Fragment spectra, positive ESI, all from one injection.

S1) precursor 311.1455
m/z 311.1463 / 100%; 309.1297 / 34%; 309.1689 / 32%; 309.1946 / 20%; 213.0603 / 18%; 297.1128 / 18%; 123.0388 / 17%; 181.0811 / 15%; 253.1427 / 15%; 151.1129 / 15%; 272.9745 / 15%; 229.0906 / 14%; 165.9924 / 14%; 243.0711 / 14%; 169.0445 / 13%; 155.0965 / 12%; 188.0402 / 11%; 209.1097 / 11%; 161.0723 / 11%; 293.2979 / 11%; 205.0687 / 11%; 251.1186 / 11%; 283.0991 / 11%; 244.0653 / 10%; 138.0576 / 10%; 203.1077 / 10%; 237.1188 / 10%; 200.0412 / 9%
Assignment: Tentative composition C14H24NaO6+. A better scan would help confirm this. Much of the strong signal is not assigned to this ion. RT = 771 s

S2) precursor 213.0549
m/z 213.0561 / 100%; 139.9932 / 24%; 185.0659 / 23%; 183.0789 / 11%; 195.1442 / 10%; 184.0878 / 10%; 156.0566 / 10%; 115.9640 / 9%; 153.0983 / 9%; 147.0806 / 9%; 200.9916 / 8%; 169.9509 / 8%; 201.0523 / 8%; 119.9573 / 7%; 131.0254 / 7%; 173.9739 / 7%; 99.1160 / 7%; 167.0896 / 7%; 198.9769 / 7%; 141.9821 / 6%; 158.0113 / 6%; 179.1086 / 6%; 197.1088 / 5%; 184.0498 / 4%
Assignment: Tentative composition C13H9O3+. A better scan would help confirm this. RT = 789 s

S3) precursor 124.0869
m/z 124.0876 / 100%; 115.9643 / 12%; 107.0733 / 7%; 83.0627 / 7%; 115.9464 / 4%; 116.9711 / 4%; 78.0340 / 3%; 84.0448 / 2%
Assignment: Tentative composition C6H10N3+. RT = 763 s

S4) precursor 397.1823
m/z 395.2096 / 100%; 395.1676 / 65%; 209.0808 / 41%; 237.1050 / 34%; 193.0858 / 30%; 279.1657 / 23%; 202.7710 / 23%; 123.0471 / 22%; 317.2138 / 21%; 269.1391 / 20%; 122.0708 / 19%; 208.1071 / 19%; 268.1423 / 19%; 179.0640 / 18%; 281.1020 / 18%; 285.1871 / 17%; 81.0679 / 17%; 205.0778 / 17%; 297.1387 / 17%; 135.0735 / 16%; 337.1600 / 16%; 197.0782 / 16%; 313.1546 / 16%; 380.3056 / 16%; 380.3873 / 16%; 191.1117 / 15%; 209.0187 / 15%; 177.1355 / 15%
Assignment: Neutral losses: C2H4O2 to 337.1600. Fragments with one fitting formula: 122.0708 C6H8N3+. Formula: undetermined. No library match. RT = 787 s

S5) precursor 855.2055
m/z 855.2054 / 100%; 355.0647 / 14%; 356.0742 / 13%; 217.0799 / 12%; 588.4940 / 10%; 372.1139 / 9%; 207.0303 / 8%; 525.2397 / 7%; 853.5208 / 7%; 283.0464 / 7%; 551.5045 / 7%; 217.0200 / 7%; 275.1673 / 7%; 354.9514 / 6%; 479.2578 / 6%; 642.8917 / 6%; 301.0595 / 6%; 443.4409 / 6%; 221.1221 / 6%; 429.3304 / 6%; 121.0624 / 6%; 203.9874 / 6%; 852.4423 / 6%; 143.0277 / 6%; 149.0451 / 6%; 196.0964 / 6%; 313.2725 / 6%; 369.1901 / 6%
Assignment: Likely siloxane background ion. A better scan would help confirm this. RT = 785 s

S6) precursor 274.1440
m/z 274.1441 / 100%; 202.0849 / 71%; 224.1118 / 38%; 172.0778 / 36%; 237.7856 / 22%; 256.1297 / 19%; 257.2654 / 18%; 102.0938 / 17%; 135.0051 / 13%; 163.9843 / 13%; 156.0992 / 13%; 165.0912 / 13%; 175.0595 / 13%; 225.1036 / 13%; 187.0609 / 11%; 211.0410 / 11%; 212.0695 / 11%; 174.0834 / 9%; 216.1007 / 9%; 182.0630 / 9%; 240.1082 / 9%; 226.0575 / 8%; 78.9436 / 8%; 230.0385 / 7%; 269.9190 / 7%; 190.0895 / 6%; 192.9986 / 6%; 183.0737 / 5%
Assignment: Tentative composition C16H20NO3+. RT = 763 s

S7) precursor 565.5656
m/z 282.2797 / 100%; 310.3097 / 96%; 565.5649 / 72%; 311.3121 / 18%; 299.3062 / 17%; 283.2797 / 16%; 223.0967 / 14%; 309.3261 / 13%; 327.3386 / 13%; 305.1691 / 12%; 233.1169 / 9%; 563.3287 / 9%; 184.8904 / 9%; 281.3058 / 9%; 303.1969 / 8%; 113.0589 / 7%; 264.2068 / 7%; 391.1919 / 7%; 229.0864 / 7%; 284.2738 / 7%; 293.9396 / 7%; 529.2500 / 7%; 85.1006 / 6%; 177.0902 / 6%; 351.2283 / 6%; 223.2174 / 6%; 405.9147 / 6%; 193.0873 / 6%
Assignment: [M+H]+ of C36H72N2O2; a weak lead is N-[2-(hexadecanoylamino)ethyl]octadecanamide, CCCCCCCCCCCCCCCCCC(=O)NCCNC(=O)CCCCCCCCCCCCCCC or something close to it. A better scan would help confirm this. RT = 759 s.
Possible structures for C36H72N2O2 [M+H]+ (probability): N-[2-(hexadecanoylamino)ethyl]octadecanamide, CCCCCCCCCCCCCCCCCC(=O)NCCNC(=O)CCCCCCCCCCCCCCC: 69%; other: 31%
Peaks: 565.5649: C36H73N2O2+ precursor; 327.3386: C20H43N2O+; 310.3097: C20H40NO+; 309.3261: C20H41N2+; 299.3062: C18H39N2O+; 282.2797: C18H36NO+; 223.2174: C14H27N2+; 113.0589: C6H9O2+; 85.1006: C6H13+

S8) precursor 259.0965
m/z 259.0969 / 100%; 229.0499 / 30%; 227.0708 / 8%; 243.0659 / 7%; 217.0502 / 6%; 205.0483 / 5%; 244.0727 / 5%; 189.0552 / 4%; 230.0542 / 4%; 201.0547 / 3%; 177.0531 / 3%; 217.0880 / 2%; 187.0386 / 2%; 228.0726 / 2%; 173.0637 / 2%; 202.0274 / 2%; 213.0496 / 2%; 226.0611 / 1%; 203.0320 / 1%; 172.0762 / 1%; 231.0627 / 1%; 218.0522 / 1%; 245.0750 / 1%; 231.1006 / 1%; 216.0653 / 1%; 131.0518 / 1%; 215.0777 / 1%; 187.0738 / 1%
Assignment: C15H15O4+; most likely C15H14O4 as [M+H]+. No structure assigned. RT = 776 s.
Possible structures for C15H14O4 [M+H]+ (probability): Xanthoxyletin, COc1c2c(cc3oc(=O)ccc13)OC(C)(C)C=C2: 24%; 5-Methoxyseselin, COc1cc2c(c3oc(=O)ccc13)C=CC(C)(C)O2: 7%; other: 69%
Peaks: 259.0969: C15H15O4+ precursor; 244.0727: C14H12O4+•; 243.0659: C14H11O4+ (CH4 lost); 229.0499: C13H9O4+ (C2H6 lost); 227.0708: C14H11O3+ (CH4O lost); 217.0502: C12H9O4+ (C3H6 lost); 201.0547: C12H9O3+ (C3H6O lost); 189.0552: C11H9O3+ (C4H6O lost); 187.0386: C11H7O3+ (C4H8O lost)

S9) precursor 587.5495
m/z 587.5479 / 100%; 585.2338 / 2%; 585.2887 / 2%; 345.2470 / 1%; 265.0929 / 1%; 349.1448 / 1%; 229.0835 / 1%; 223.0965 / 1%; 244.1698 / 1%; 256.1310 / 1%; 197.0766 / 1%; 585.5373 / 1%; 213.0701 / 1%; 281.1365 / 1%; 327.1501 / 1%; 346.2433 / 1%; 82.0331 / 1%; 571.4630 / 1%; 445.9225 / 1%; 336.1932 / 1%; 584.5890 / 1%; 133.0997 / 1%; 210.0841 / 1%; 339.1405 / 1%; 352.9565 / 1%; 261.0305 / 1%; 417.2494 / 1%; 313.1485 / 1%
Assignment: Tentative composition C36H72N2NaO2+. This ion alone may not settle the call. RT = 764 s

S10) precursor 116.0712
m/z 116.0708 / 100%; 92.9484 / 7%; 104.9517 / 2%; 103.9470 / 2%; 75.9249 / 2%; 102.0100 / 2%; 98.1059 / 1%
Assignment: Tentative composition C5H10NO2+. A better scan would help confirm this. RT = 795 s

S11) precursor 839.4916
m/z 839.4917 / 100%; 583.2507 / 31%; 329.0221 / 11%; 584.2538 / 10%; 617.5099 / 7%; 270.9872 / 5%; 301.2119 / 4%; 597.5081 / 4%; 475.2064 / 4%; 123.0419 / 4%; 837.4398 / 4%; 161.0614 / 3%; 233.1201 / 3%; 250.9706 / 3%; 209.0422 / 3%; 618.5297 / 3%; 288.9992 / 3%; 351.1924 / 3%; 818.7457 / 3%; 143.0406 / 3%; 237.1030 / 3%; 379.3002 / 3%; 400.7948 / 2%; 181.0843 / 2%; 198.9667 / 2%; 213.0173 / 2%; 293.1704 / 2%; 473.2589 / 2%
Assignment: Tentative composition C46H72NaO12+. RT = 780 s.
Peaks: 839.4917: C46H72NaO12+ precursor; 583.2507: C30H40NaO10+; 473.2589: C20H41O12+; 379.3002: C27H39O+; 351.1924: C21H28NaO3+; 209.0422: C8H10NaO5+; 181.0843: C8H14NaO3+; 123.0419: C5H8NaO2+

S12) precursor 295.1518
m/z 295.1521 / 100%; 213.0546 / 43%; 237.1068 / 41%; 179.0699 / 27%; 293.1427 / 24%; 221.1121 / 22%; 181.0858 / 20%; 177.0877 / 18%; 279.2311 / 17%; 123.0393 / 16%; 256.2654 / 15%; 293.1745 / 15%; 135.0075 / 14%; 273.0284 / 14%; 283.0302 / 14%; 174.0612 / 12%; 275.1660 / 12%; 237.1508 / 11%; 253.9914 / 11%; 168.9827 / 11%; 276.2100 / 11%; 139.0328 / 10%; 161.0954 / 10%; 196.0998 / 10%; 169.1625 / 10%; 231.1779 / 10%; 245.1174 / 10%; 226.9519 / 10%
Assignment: Tentative composition C14H24NaO5+. A better scan would help confirm this. Much of the strong signal is not assigned to this ion. RT = 780 s

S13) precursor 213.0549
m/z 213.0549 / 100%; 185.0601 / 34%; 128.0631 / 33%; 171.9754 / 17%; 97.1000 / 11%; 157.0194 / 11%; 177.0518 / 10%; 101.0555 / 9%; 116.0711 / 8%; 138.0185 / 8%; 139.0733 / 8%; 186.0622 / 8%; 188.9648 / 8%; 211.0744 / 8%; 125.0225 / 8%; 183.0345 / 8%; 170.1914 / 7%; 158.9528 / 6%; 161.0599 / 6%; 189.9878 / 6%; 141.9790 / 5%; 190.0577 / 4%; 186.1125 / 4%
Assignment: Tentative composition C13H9O3+. RT = 752 s

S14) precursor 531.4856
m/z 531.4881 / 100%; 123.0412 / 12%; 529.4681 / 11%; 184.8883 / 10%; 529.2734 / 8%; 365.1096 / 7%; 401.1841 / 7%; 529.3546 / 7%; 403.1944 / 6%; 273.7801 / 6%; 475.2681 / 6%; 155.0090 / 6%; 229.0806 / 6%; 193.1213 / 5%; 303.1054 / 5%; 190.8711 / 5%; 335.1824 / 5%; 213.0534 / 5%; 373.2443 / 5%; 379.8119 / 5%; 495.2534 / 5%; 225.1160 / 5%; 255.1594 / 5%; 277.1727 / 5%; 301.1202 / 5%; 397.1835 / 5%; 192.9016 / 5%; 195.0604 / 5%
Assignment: Tentative composition C32H64N2NaO2+. This ion alone may not settle the call. RT = 793 s

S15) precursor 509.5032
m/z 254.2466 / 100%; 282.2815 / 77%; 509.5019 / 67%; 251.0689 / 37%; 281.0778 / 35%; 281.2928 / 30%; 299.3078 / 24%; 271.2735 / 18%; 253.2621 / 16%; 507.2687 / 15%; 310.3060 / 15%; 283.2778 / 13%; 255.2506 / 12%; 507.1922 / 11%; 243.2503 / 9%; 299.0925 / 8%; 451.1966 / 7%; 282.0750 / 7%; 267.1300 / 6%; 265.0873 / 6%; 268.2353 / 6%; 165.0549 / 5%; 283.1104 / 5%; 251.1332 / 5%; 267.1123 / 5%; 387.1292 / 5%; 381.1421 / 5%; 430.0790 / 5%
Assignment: Tentative composition C32H65N2O2+. A better scan would help confirm this. RT = 791 s

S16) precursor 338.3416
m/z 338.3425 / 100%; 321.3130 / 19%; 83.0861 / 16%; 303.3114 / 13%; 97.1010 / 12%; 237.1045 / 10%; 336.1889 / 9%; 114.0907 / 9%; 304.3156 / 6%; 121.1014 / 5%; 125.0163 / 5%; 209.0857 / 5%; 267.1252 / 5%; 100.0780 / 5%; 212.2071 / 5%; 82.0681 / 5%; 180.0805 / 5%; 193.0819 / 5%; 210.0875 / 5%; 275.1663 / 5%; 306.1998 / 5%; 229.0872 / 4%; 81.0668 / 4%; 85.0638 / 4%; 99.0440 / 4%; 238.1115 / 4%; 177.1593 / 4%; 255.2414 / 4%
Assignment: Tentative composition C22H44NO+. RT = 772 s

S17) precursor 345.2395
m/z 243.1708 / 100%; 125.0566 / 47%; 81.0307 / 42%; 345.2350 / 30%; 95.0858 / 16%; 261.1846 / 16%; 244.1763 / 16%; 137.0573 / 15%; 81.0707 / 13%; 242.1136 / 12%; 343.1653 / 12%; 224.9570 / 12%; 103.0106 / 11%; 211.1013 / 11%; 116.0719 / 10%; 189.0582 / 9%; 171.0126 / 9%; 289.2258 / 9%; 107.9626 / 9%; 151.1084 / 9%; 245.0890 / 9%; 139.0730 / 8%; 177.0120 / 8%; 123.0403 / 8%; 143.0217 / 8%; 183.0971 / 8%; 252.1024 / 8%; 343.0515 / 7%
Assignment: Tentative composition C20H34NaO3+. RT = 771 s

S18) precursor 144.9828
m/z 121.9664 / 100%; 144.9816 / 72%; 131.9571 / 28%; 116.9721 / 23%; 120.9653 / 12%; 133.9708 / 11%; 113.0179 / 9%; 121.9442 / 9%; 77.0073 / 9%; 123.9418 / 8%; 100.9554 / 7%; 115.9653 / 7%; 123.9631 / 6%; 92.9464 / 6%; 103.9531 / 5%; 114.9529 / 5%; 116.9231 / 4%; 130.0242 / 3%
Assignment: Likely inorganic or metal-containing ion. RT = 751 s

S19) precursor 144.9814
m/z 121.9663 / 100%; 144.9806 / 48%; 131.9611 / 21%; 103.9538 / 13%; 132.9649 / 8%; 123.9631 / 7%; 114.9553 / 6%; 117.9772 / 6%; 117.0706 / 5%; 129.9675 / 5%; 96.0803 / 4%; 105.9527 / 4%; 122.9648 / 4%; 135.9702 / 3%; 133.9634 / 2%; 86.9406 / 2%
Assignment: Likely inorganic or metal-containing ion. RT = 793 s

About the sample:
Species: Citrus sinensis
Mass spectrometer: maXis 4G
Preparation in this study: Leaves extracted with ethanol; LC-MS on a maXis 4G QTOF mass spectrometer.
Extract: ethanol
Method: maXis 4G LC-MS
Material: leaf
Dataset: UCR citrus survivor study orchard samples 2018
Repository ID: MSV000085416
